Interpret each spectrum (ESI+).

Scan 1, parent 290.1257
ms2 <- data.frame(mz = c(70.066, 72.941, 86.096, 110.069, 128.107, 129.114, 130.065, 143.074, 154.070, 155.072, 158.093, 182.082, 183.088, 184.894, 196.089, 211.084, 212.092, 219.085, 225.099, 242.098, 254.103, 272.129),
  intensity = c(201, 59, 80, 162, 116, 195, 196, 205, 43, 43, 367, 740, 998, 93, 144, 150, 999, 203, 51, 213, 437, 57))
Low-mass fragments fit 86.096 C5H12N+, 70.066 C4H8N+. Formula: undetermined. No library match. It comes off at 4.2 min.

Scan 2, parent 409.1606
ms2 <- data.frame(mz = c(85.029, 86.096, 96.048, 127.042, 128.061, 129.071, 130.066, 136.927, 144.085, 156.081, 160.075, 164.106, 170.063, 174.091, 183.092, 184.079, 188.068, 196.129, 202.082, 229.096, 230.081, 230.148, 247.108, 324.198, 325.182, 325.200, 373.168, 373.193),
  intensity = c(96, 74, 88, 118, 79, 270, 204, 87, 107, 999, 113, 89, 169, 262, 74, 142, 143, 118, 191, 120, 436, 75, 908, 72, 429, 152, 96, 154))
Precursor loses C6H10O5 to 247.108. Low-mass fragments fit 156.081 C11H10N+, 130.066 C9H8N+, 129.071 C10H9+, 86.096 C5H12N+, 85.029 C4H5O2+. Candidate ion formulas, none certain: C20H29N2O3S2+ (85% of fragment height). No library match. It comes off at 4.3 min.

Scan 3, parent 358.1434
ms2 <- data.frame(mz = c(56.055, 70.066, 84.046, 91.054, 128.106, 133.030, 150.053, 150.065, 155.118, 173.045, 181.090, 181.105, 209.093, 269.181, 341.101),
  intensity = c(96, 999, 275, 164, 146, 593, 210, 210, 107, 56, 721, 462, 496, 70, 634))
Low-mass fragments fit 91.054 C7H7+, 70.066 C4H8N+. Formula: undetermined. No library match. It comes off at 4.3 min.

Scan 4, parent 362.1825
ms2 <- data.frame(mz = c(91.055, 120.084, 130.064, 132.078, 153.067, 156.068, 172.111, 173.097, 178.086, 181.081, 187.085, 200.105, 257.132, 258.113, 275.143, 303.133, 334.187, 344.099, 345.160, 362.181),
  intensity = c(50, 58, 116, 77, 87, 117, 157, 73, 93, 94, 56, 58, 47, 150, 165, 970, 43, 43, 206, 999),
  ann = c("C7H7+", NA, NA, "C4H10N3O2+", "C7H9N2O2+", "C10H8N2+•", "C12H14N+ (C5H10N4O4 lost)", "C12H13O+ (C5H11N5O3 lost)", "C10H12NO2+ (C7H12N4O2 lost)", NA, NA, NA, NA, "C15H16NO3+ (C2H8N4O lost)", NA, NA, "C16H24N5O3+ (CO lost)", NA, NA, "C17H24N5O4+ (precursor)"))
Tentative composition C17H24N5O4+. This scan alone may not settle the call. Estimated probability 0.80. It comes off at 4.1 min.

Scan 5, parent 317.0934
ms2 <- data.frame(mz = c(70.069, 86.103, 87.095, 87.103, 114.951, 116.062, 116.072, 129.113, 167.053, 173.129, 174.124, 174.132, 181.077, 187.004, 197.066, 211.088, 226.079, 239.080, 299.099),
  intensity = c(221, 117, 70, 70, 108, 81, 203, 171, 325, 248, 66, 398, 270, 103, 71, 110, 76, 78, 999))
Composition C14H18N2NaO3S+; not identified further. This ion alone may not settle the call. It comes off at 4.0 min.

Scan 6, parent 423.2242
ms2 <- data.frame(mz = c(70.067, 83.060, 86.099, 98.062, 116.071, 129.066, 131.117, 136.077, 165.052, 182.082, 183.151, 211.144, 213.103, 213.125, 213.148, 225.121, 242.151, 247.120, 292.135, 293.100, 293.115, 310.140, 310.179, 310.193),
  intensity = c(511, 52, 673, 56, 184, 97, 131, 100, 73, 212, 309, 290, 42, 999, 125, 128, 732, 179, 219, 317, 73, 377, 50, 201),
  ann = c(NA, "C4H7N2+", NA, NA, "C5H10NO2+", "C5H9N2O2+", NA, "C8H10NO+", "C4H9N2O5+", "C9H12NO3+", NA, "C11H19N2O2+", "C13H13N2O+", "C10H17N2O3+", "C12H21O3+", "C6H17N4O5+ (C14H14O lost)", "C11H20N3O3+ (C9H11NO3 lost)", "C12H15N4O2+ (C8H16O4 lost)", "C19H18NO2+ (CH13N3O4 lost)", "C13H15N3O5+•", "C14H17N2O5+ (C6H14N2O lost)", "C14H20N3O5+ (C6H11NO lost)", NA, "C19H24N3O+ (CH7NO5 lost)"))
Tentative composition C20H31N4O6+. Estimated probability 0.53. It comes off at 4.1 min.
Possible structures for C20H30N4O6 [M+H]+ (probability): 0.35 Ile-Gln-Tyr, CCC(C)C(N)C(=O)NC(CCC(N)=O)C(=O)NC(Cc1ccc(O)cc1)C(=O)O; 0.05 Leu-Gln-Tyr, CC(C)CC(N)C(=O)NC(CCC(N)=O)C(=O)NC(Cc1ccc(O)cc1)C(=O)O; 0.60 none of these

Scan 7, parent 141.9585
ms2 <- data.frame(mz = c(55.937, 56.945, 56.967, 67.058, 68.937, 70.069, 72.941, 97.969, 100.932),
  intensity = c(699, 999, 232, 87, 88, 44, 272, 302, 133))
Likely inorganic or metal-containing ion. Estimated probability 0.80. It comes off at 4.2 min.

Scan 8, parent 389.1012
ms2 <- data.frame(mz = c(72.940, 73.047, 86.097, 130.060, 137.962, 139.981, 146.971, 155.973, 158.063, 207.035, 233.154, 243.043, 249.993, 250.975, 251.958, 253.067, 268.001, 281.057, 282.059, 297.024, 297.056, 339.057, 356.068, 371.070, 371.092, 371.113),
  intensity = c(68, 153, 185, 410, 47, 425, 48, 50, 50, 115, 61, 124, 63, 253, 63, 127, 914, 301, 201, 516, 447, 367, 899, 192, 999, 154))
Precursor loses H2O to 371.092, C6H10O4 to 243.043. Low-mass fragments fit 86.097 C5H12N+. Formula: undetermined. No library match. It comes off at 4.3 min.

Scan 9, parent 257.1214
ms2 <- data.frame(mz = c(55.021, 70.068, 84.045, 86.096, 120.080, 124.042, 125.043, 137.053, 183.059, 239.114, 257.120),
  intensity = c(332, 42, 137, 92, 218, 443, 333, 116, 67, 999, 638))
Likely formula C12H17NO5 ([M+H]+, ion C12H18NO5+). What was isolated is the M+1 isotope of that ion. Estimated probability 0.78. It comes off at 4.2 min.

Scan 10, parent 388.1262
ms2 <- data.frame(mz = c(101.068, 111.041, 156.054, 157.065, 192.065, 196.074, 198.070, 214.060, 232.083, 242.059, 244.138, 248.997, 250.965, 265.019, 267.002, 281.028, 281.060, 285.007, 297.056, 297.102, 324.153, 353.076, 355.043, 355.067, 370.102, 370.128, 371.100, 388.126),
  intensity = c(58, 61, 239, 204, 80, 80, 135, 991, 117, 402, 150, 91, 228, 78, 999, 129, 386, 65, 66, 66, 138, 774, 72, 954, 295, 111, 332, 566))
Tentative composition C20H17F3N3O2+. It comes off at 4.3 min.

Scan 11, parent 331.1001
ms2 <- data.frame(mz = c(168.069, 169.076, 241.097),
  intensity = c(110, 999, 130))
Candidate ion formulas, none certain: C17H17FN2O2P+ (100% of fragment height). The first would be C17H16FN2O2P as [M+H]+. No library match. It comes off at 4.2 min.

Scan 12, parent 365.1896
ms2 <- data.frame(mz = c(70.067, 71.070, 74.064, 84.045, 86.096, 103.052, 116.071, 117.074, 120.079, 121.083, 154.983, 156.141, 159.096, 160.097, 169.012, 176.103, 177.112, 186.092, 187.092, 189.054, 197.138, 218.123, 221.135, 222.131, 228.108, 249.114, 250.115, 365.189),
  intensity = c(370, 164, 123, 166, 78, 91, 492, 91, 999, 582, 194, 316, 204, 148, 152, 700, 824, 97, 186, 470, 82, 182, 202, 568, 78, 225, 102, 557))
Tentatively Phe-Thr-Pro, CC(O)C(NC(=O)C(N)Cc1ccccc1)C(=O)N1CCCC1C(=O)O or a related isomer (C18H25N3O5, [M+H]+). What was isolated is the M+1 isotope of that ion. Estimated probability 0.66. It comes off at 4.4 min.

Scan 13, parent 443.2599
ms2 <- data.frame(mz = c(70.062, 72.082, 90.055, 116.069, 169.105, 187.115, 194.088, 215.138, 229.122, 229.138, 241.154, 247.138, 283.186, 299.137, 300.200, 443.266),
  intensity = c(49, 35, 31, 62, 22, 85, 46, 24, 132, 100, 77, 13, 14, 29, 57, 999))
Low-mass fragments fit 90.055 C3H8NO2+, 72.082 C4H10N+. Formula: undetermined. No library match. It comes off at 4.0 min.

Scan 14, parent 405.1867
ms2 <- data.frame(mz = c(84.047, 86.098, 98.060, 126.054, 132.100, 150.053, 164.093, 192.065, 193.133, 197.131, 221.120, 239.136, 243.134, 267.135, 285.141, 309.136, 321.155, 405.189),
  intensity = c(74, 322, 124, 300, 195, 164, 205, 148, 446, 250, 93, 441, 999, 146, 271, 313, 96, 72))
Precursor loses C6H10O5 to 243.134. Low-mass fragments fit 86.098 C5H12N+. Formula: undetermined. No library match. It comes off at 4.1 min.

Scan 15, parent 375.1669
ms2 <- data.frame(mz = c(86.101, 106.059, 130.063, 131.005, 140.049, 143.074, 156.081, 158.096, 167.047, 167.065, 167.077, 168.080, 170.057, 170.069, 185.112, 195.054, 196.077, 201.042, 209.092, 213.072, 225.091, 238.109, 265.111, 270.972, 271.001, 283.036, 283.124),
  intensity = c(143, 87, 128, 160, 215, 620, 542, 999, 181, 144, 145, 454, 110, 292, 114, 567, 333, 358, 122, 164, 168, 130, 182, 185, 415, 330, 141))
Low-mass fragments fit 156.081 C11H10N+. Candidate ion formulas, none certain: C16H28N2O6P+ (75% of fragment height). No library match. It comes off at 4.3 min.

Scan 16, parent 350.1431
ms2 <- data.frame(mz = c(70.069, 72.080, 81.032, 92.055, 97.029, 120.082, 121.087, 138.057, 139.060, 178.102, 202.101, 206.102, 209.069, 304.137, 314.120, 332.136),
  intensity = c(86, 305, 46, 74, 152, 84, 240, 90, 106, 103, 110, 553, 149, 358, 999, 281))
Composition C17H21N2O6+; not identified further. What was isolated is the M+1 isotope of that ion. Estimated probability 0.90. It comes off at 4.2 min.

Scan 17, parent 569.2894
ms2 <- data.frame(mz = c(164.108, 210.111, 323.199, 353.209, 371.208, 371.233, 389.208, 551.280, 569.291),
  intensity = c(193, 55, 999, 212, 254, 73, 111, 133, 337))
Precursor loses H2O to 551.280. Low-mass fragments fit 164.108 C10H14NO+. Candidate ion formulas, none certain: C28H45N2O8S+ (100% of fragment height). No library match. It comes off at 4.1 min.

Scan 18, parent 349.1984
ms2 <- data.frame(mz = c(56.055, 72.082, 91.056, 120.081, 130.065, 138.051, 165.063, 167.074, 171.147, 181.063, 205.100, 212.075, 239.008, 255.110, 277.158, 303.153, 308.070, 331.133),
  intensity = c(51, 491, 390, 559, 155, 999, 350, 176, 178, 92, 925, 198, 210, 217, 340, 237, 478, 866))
Tentative composition C15H30N3O4S+. What was isolated is the M+1 isotope of that ion. It comes off at 4.3 min.

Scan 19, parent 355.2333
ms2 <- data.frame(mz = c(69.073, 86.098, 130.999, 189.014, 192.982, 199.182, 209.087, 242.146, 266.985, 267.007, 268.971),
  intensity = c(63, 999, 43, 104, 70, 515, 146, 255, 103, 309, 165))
Tentative composition C17H31N4O4+. This ion alone may not settle the call. Some main peaks are unassigned, so the spectrum may be mixed. It comes off at 4.0 min.

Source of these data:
Source given for the study: vinegar
Instrument: Agilent 5977B,  TripleTOF5600
Material: commercial vinegar
Project: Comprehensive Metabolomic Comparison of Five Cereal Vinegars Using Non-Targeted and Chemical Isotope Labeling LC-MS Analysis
Tags: GC-MS, LC-MS
